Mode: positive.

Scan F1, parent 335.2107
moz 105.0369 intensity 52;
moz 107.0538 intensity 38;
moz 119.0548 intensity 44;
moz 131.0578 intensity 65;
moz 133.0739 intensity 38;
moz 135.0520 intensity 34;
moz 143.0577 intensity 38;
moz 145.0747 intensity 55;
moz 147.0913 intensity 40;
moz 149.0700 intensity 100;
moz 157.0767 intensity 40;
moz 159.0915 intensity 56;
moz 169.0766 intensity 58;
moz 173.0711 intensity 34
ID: By mass alone: 169.0766 C11H9N2+. RT = 2.9 min

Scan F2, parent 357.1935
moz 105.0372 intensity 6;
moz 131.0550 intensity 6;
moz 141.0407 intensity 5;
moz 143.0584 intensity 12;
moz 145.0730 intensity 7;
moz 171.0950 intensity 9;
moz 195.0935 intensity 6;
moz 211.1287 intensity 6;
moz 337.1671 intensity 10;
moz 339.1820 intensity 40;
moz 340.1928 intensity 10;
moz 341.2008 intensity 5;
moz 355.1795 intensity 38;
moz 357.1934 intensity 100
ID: Losses from the precursor: H2O to 339.1820. RT = 2.3 min

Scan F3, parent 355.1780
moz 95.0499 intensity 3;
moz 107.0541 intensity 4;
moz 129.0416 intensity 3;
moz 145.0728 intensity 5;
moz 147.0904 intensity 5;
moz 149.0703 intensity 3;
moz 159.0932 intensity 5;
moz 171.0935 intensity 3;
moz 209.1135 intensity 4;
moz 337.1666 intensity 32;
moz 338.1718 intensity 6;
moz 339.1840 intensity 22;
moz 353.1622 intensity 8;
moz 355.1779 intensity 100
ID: Losses from the precursor: H2O to 337.1666. Tentative formulas, best first: C17H28N2O4P+, score 0.80. If right, neutral C17H27N2O4P, [M+H]+. Assuming C17H28N2O4P+: fragment formulas: 337.1666 C17H26N2O3P+, 149.0703 C8H9N2O+, 95.0499 C6H7O+. RT = 2.9 min

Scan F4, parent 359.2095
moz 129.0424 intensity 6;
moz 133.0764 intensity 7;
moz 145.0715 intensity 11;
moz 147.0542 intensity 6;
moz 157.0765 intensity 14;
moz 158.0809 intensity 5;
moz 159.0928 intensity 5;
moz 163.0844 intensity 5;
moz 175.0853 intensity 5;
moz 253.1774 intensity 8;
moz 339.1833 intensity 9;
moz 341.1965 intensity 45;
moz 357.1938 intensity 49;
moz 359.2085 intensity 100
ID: By mass alone: 157.0765 C10H9N2+. RT = 2.6 min

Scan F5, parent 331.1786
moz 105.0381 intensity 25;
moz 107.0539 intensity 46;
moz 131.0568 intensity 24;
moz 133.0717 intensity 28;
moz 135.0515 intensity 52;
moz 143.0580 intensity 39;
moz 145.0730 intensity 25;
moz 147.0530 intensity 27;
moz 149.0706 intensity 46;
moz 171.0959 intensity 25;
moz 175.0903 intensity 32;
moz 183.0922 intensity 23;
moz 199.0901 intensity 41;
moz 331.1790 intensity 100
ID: Unassigned. RT = 2.6 min

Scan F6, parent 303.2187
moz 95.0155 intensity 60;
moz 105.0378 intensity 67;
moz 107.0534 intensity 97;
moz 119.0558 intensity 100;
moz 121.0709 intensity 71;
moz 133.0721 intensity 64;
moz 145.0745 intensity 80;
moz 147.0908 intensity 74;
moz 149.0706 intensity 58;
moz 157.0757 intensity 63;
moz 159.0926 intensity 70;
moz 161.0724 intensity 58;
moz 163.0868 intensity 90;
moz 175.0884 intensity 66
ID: By mass alone: 157.0757 C10H9N2+. RT = 1.9 min

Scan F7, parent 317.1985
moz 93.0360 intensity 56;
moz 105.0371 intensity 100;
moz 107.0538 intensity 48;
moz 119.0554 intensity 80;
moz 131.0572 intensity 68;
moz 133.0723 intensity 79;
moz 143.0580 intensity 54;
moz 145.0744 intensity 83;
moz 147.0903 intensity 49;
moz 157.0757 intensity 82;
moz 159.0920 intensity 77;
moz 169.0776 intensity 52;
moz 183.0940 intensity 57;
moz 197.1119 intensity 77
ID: By mass alone: 157.0757 C10H9N2+. RT = 2.4 min

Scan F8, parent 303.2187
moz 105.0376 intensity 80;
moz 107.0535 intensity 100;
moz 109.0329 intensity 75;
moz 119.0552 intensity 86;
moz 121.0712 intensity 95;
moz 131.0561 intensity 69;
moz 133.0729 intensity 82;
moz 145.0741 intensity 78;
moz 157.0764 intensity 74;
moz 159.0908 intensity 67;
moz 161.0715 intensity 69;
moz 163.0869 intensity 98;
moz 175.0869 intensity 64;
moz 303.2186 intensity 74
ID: By mass alone: 157.0764 C10H9N2+. RT = 1.3 min

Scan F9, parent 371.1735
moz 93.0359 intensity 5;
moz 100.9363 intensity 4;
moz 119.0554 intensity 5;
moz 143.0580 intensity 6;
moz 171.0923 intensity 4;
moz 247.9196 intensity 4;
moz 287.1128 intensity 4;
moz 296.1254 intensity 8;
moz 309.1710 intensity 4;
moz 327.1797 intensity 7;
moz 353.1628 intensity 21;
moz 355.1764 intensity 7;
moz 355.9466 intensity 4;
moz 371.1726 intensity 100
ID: Losses from the precursor: H2O to 353.1628. By mass alone: 171.0923 C11H11N2+. RT = 2.7 min

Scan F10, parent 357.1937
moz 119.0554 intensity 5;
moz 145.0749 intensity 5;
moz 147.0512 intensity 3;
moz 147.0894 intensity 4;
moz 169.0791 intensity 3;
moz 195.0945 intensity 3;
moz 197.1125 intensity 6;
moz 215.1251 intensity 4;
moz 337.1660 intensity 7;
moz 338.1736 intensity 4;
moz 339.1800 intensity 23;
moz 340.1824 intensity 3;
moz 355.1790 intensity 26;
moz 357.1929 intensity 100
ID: No annotation. RT = 1.5 min

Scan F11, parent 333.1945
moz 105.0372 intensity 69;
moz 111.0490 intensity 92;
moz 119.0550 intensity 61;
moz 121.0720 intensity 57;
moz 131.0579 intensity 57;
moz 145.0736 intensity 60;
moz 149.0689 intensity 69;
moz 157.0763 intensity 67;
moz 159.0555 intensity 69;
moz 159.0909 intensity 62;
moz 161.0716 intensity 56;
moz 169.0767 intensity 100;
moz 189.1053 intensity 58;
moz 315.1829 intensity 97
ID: Losses from the precursor: H2O to 315.1829. By mass alone: 157.0763 C10H9N2+. RT = 2.2 min

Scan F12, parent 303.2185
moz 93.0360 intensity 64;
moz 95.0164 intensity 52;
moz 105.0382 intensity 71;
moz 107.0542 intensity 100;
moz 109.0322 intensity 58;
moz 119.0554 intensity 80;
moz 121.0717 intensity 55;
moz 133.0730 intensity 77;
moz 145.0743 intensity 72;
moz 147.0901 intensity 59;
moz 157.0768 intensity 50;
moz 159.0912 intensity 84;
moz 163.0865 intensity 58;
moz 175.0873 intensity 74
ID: No annotation. RT = 2.6 min

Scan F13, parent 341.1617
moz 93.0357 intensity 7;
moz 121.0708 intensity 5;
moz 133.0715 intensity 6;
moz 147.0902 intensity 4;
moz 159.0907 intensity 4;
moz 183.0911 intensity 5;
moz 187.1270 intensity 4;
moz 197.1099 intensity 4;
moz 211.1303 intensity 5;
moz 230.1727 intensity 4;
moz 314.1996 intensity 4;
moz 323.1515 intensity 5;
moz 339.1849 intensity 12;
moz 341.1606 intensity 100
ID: Losses from the precursor: H2O to 323.1515. RT = 1.6 min

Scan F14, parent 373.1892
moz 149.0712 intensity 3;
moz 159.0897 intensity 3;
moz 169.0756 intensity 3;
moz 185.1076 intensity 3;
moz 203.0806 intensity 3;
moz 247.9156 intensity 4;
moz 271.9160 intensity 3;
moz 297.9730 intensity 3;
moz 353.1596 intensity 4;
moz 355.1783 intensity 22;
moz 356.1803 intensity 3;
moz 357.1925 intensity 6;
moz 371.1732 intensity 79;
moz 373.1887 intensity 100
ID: Losses from the precursor: H2O to 355.1783. Tentative formulas, best first: C17H30N2O5P+, score 0.19. RT = 2.6 min

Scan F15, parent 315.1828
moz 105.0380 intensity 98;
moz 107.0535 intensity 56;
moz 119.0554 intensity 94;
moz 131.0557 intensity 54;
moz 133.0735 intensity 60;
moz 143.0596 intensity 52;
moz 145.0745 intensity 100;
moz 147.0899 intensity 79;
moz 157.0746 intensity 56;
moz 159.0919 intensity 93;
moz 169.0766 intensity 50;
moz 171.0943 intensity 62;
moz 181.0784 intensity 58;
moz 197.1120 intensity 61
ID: By mass alone: 169.0766 C11H9N2+. RT = 1.9 min

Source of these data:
Sample origin: Sarcophyton glaucum
MS platform: maXis
Preparation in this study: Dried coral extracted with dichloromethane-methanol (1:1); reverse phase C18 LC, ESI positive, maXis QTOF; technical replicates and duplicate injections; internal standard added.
Sample metadata: material: soft coral crude extract; latitude and longitude as deposited: 7.18 N, 134.36 E; method: C18 reverse phase, ESI positive, maXis; strain: S. glaucum clade F; extract: dichloromethane-methanol (1:1); setting: Wonder Channel
Title: Sarcophyton coral samples from Palau
